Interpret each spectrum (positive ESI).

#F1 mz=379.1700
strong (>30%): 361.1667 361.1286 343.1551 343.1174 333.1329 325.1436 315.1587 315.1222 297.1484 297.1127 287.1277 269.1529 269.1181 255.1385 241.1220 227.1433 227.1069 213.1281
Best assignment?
Probably not a sample metabolite as such: calcium adduct ion, CaC15H33NO5S+. Confidence 0.65. Observed at 5.1 min.

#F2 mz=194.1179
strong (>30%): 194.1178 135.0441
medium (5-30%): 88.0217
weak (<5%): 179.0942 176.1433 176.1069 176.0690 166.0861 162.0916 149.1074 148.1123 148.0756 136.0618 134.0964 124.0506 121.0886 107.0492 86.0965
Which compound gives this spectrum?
Precursor loses H2O to 176.1069, C3H9N to 135.0441. Fragment formulas: 176.1069 C11H14NO+, 135.0441 C8H7O2+, 107.0492 C7H7O+. C11H16NO2+; most likely C11H15NO2 as [M+H]+. No structure assigned. Confidence 0.84. Observed at 0.6 min.
Chance of each structure for C11H15NO2 [M+H]+: 2-phenyl-2-(propylamino)acetic acid, CCCNC(C(=O)O)c1ccccc1 (0.13); 2-phenyl-2-(trimethylazaniumyl)acetate, C[N+](C)(C)C(C(=O)[O-])c1ccccc1 (0.07); not listed (0.80)

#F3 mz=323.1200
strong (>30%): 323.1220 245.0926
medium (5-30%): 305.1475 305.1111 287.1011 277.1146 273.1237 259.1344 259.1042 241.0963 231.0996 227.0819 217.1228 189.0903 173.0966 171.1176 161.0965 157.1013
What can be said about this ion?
Probably not a sample metabolite as such: calcium adduct ion, CaC15H24N2OCl+. Confidence 0.54. Observed at 3.9 min.

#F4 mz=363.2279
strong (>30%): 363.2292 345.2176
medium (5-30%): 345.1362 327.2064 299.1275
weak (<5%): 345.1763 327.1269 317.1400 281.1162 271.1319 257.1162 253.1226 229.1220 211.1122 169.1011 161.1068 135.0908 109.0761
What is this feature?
Precursor loses H2O to 345.2176, 2 H2O to 327.2064. Ranked ion formulas (unconfirmed): C20H31N2O4+ 0.90. If right, neutral C20H30N2O4, [M+H]+. Under C20H31N2O4+: main product ions: 345.2176 C20H29N2O3+, 327.2064 C20H27N2O2+, 271.1319 C17H19O3+, 253.1226 C17H17O2+, 135.0908 C8H11N2+, 109.0761 C6H9N2+. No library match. Observed at 4.4 min.

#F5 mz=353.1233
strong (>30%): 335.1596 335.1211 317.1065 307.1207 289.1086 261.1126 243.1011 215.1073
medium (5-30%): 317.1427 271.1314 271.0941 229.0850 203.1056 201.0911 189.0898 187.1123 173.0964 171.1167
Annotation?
Precursor loses CH2O2 + H2O to 289.1086. Main product ions: 261.1126 C15H17O4+, 243.1011 C15H15O3+. Best ion formula, uncertain: C17H21O8+. Confidence 0.60. Observed at 3.3 min.

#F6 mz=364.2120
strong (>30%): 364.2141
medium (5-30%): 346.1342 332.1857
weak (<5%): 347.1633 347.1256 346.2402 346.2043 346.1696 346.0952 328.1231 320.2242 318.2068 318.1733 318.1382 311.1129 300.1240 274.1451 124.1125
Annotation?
Precursor loses CH4O to 332.1857. Main product ions: 332.1857 C19H26NO4+, 318.2068 C19H28NO3+, 124.1125 C8H14N+. Best ion formula, uncertain: C20H30NO5+. Confidence 0.79. Observed at 3.4 min.

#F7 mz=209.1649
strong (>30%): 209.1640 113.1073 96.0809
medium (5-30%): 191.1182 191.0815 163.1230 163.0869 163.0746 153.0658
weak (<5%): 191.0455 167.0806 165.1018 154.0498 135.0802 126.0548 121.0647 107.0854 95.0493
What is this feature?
Peaks explained: 165.1018 C9H13N2O+, 163.1230 C10H15N2+, 135.0802 C9H11O+, 113.1073 C6H13N2+, 107.0854 C8H11+, 96.0809 C6H10N+. Best ion formula, uncertain: C12H21N2O+. Confidence 0.88. Observed at 2.4 min.

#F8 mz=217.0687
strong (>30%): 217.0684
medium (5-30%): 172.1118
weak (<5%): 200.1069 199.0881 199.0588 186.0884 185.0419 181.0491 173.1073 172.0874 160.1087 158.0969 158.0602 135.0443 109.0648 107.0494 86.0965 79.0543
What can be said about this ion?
Reads as inorganic or metal-containing ion. This scan alone may not settle the call. Confidence 0.78. Observed at 0.6 min.

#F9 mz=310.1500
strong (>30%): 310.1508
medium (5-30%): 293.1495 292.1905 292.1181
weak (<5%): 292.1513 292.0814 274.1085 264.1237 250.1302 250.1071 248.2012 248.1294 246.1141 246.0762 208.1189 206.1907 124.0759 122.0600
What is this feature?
Probably not a sample metabolite as such: calcium adduct ion, CaC15H28NOS+. Confidence 0.52. Observed at 4.0 min.

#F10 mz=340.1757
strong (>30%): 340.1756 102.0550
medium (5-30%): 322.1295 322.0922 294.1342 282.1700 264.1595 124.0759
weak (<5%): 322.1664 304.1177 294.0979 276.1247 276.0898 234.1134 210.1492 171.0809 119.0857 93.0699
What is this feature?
Precursor loses C2H6O to 294.1342. Best ion formula, uncertain: C17H26NO6+. This scan alone may not settle the call. Confidence 0.53. Observed at 3.4 min.

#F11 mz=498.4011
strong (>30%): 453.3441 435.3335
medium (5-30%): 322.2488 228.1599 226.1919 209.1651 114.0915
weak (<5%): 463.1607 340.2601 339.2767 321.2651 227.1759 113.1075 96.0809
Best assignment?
Precursor loses C2H7N to 453.3441. Small ions: 114.0915 C6H12NO+. Formula: undetermined. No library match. Observed at 4.3 min.

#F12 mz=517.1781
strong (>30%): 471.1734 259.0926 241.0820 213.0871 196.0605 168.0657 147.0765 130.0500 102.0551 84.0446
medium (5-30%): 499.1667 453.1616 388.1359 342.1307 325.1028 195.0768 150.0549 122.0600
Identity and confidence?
Precursor loses H2O to 499.1667, CH2O2 to 471.1734, CH2O2 + H2O to 453.1616, C5H7NO3 to 388.1359. Peaks explained: 259.0926 C10H15N2O6+, 241.0820 C10H13N2O5+, 213.0871 C9H13N2O4+, 168.0657 C8H10NO3+, 130.0500 C5H8NO3+, 84.0446 C4H6NO+. Best ion formula, uncertain: C20H29N4O12+. Confidence 0.80. Observed at 0.9 min.

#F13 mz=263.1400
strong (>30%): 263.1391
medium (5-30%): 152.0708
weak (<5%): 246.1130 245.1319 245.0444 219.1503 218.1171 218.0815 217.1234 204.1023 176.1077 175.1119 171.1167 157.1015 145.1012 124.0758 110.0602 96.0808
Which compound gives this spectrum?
Precursor loses NH3 to 246.1130, CO2 to 219.1503, C2H7N to 218.0815. Best ion formula, uncertain: C14H19N2O3+. This scan alone may not settle the call. Confidence 0.68. Observed at 4.1 min.

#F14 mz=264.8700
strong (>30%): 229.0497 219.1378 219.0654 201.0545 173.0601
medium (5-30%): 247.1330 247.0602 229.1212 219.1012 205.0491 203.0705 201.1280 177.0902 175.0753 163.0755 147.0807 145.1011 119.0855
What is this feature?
Formula: undetermined. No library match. Observed at 0.5 min.

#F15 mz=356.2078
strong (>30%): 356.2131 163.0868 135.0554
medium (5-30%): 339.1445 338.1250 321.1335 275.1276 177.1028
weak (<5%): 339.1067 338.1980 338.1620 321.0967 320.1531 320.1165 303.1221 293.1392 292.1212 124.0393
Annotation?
Formula: undetermined. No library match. Observed at 4.0 min.

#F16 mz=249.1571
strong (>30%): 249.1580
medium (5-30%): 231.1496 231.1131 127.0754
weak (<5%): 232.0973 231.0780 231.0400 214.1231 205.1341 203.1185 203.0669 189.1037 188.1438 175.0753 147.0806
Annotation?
Ion formula C12H22N2NaO2+; adduct and structure open. This ion alone may not settle the call. Observed at 2.4 min.

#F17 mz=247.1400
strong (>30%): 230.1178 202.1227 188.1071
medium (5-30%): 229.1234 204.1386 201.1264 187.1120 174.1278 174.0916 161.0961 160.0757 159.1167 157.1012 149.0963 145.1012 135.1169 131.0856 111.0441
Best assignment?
Small ions: 174.1278 C12H16N+, 149.0963 C10H13O+, 135.1169 C10H15+. Formula: undetermined. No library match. Observed at 5.1 min.

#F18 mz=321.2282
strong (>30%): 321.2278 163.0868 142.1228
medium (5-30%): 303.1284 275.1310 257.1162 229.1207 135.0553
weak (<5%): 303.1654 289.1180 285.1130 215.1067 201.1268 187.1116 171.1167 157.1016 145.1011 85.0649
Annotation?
Ranked ion formulas (unconfirmed): C17H29N4O2+ 0.67. If right, neutral C17H28N4O2, [M+H]+. Under C17H29N4O2+: peaks explained: 163.0868 C9H11N2O+, 142.1228 C8H16NO+, 135.0553 C7H7N2O+. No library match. Observed at 4.0 min.

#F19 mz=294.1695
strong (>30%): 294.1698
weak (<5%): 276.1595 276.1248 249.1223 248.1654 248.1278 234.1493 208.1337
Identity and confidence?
Precursor loses H2O to 276.1595, CH2O2 to 248.1654, C2H6O to 248.1278, C2H4O2 to 234.1493. Ion formula C16H24NO4+; adduct and structure open. Likely class: Stemona alkaloids. This scan alone may not settle the call. Confidence 0.97. Observed at 0.7 min.

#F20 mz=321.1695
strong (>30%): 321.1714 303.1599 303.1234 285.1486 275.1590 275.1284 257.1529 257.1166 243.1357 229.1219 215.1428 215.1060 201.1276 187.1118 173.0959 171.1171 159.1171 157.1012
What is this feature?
Precursor loses H2O to 303.1599, 2 H2O to 285.1486, C2H6O to 275.1284, CH2O2 + H2O to 257.1529. Main product ions: 303.1599 C18H23O4+, 275.1284 C16H19O4+, 257.1166 C16H17O3+, 229.1219 C15H17O2+. C18H25O5+; most likely C18H24O5 as [M+H]+. No structure assigned. Confidence 0.88. Observed at 5.1 min.

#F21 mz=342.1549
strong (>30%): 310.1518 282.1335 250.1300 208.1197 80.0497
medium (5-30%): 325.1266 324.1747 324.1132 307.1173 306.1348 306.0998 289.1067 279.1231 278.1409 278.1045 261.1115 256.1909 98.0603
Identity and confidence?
Precursor loses H2O + NH3 to 307.1173, 2 H2O to 306.1348, C2H4O2 to 282.1335. Ion formula C16H24NO7+; adduct and structure open. Observed at 4.0 min.

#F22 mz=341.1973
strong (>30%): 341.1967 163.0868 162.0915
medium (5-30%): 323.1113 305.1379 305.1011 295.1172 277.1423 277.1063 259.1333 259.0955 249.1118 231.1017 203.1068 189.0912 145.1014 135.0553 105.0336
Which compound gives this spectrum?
Ranked ion formulas (unconfirmed): C19H25N4O2+ 0.21. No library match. Observed at 4.4 min.

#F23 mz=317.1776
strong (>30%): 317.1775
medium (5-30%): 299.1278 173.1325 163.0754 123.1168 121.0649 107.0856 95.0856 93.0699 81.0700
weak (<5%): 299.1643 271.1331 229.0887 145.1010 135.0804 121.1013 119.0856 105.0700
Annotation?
Small ions: 95.0856 C7H11+, 93.0699 C7H9+, 81.0700 C6H9+. Ranked ion formulas (unconfirmed): C16H29O4S+ 0.47. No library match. Observed at 4.9 min.

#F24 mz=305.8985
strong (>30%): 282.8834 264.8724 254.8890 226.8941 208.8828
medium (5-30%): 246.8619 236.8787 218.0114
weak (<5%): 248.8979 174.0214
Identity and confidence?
Reads as inorganic or metal-containing ion. Confidence 0.80. Observed at 0.5 min.

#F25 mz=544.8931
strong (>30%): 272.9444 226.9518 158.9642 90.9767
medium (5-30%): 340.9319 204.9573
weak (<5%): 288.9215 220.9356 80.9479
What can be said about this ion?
Reads as inorganic or metal-containing ion. Confidence 0.80. Observed at 0.6 min.

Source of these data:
Source given for the study: environmental samples
Mass spectrometer: Q Exactive
Sample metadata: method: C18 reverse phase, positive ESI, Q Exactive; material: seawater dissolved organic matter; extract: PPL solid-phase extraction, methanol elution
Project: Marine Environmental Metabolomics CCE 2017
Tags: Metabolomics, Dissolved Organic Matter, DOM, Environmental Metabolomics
